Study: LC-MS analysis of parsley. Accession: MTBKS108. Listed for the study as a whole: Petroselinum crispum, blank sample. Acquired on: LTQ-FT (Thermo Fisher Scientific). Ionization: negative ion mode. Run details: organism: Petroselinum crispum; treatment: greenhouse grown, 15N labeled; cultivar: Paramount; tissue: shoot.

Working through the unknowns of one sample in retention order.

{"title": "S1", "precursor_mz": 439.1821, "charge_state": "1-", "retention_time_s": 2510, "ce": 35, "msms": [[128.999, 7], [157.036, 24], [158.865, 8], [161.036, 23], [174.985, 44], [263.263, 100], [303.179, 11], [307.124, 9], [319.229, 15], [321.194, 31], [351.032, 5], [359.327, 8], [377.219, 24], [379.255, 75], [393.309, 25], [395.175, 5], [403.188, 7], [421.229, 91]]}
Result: Tentative composition C18H31O12-. A better scan would help confirm this. Some main peaks are unassigned, so the spectrum may be mixed.

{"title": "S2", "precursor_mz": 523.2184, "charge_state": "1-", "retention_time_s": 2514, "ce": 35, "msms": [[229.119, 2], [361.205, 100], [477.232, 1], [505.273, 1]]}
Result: Tentative composition C26H35O11-. A better scan would help confirm this.

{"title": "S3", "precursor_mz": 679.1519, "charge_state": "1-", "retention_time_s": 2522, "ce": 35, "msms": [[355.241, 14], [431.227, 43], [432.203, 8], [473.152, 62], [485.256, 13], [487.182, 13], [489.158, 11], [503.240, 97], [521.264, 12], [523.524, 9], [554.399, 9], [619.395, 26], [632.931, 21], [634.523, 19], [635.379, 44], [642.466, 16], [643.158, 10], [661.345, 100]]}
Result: Tentative composition C30H31O18-. A better scan would help confirm this. Some main peaks are unassigned, so the spectrum may be mixed.

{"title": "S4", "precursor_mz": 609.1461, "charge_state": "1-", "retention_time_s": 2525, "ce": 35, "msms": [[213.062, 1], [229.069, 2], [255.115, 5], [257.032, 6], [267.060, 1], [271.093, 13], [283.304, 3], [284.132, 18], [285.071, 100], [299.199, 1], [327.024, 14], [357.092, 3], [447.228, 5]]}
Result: Ion formula C27H29O16-; adduct and structure open. A better scan would help confirm this. Confidence 0.95.

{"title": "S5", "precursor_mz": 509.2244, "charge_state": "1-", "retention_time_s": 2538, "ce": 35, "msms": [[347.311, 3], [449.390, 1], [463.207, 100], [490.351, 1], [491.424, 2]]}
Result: Formula candidates: C35H29N2O2- (score 0.17, explains 65%).

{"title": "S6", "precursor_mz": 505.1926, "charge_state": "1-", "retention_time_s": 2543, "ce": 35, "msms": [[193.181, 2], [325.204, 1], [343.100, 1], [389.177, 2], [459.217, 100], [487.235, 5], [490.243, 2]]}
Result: Tentative composition C22H33O13-. A better scan would help confirm this. Some main peaks are unassigned, so the spectrum may be mixed.

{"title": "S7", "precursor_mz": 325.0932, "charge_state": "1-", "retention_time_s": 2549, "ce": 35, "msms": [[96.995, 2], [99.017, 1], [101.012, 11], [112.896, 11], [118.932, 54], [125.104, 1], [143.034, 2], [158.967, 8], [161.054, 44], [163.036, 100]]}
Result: Tentative composition C15H17O8-. Another ion of the same compound would help confirm this. Some main peaks are unassigned, so the spectrum may be mixed.

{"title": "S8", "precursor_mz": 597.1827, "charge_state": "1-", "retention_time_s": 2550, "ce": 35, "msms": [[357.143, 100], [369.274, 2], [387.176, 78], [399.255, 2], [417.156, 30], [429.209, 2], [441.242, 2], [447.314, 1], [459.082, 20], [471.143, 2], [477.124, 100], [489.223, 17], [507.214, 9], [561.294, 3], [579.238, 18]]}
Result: Tentative composition C27H33O15-. A better scan would help confirm this.

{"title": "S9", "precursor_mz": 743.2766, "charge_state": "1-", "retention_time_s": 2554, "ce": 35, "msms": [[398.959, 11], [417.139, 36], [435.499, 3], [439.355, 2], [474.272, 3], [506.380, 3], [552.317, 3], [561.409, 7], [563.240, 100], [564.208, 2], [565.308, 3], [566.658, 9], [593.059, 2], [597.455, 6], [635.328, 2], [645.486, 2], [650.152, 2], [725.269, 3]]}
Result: Tentative composition C34H47O18-. A better scan would help confirm this. Some main peaks are unassigned, so the spectrum may be mixed.

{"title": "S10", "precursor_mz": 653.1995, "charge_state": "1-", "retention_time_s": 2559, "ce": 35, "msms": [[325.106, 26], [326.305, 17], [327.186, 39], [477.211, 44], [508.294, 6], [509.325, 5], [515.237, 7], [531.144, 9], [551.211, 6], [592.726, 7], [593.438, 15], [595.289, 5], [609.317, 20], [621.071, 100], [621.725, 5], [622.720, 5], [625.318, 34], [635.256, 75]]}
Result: Tentative composition C30H35O16-. What was isolated is the M+2 isotope of that ion.

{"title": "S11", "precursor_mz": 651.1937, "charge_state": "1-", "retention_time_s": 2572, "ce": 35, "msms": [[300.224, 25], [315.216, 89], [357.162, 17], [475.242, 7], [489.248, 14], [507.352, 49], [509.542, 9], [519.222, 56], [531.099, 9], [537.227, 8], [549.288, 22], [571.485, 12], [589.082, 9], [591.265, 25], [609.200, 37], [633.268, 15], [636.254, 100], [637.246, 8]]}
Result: Tentative composition C30H35O16-. A better scan would help confirm this. Some main peaks are unassigned, so the spectrum may be mixed.

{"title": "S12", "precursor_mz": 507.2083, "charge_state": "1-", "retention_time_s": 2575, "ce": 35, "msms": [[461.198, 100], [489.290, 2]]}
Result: Ion formula C22H35O13-; adduct and structure open. A better scan would help confirm this.

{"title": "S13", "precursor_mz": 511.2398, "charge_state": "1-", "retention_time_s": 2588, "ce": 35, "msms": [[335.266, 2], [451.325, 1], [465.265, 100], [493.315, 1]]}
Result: Tentative composition C22H39O13-. Another ion of the same compound would help confirm this. Some main peaks are unassigned, so the spectrum may be mixed.

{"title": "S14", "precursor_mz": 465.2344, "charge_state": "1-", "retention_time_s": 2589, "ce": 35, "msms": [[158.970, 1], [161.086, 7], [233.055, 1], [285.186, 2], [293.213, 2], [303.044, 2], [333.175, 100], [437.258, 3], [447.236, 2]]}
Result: Tentative composition C21H37O11-. A better scan would help confirm this.

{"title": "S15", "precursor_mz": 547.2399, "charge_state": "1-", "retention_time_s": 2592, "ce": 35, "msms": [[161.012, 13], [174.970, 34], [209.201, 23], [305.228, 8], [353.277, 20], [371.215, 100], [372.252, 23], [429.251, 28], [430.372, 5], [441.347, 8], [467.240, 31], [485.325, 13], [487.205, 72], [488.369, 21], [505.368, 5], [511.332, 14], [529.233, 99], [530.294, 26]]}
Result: Tentative composition C25H39O13-. A better scan would help confirm this. Some main peaks are unassigned, so the spectrum may be mixed.

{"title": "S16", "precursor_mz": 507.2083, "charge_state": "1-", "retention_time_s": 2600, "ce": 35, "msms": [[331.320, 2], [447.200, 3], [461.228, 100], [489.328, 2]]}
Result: Tentative composition C22H35O13-. A better scan would help confirm this. Some main peaks are unassigned, so the spectrum may be mixed.

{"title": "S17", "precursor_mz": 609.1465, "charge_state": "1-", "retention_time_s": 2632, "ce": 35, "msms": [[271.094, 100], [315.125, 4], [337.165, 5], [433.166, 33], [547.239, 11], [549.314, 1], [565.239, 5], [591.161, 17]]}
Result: Tentative composition C27H29O16-. Some main peaks are unassigned, so the spectrum may be mixed.

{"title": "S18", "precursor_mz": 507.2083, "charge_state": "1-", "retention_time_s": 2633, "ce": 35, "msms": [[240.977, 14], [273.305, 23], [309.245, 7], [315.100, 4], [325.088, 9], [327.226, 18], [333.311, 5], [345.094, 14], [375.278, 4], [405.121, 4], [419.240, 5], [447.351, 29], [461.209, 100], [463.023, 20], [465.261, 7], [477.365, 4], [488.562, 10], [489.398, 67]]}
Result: Tentative composition C22H35O13-. Some main peaks are unassigned, so the spectrum may be mixed.

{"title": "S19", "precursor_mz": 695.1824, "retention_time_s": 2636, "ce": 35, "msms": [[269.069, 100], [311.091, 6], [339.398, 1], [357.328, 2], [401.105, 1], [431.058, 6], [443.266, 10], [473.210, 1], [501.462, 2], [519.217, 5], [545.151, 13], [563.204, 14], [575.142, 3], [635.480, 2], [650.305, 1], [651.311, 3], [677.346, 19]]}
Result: Tentative composition C31H35O18-. Another ion of the same compound would help confirm this. The spectrum may be mixed.

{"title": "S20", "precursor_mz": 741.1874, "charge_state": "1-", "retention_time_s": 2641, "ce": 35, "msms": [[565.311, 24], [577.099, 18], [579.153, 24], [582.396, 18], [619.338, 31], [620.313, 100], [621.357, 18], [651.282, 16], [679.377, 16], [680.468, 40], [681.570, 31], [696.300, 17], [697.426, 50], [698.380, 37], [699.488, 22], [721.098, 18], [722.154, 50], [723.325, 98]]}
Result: Tentative composition C32H37O20-. Some main peaks are unassigned, so the spectrum may be mixed.

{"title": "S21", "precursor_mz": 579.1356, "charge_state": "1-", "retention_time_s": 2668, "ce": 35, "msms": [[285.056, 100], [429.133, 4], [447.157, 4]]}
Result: Tentative composition C26H27O15-. Confidence 0.59.

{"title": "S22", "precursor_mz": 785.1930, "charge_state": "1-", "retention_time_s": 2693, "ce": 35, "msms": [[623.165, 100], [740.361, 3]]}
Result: Ion formula C37H37O19-; adduct and structure open. A better scan would help confirm this.

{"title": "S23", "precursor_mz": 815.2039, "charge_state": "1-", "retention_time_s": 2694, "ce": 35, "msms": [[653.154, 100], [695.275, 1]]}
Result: Tentative composition C38H39O20-. A better scan would help confirm this. Confidence 0.90.
Peaks:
- 653.154 C32H29O15- (loss of C6H10O5)

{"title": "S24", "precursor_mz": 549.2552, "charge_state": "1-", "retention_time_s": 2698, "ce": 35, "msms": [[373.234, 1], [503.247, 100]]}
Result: Tentative composition C25H41O13-. A better scan would help confirm this.

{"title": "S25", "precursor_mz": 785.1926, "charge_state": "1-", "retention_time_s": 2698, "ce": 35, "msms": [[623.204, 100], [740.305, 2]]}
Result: Ion formula C37H37O19-; adduct and structure open. A better scan would help confirm this.
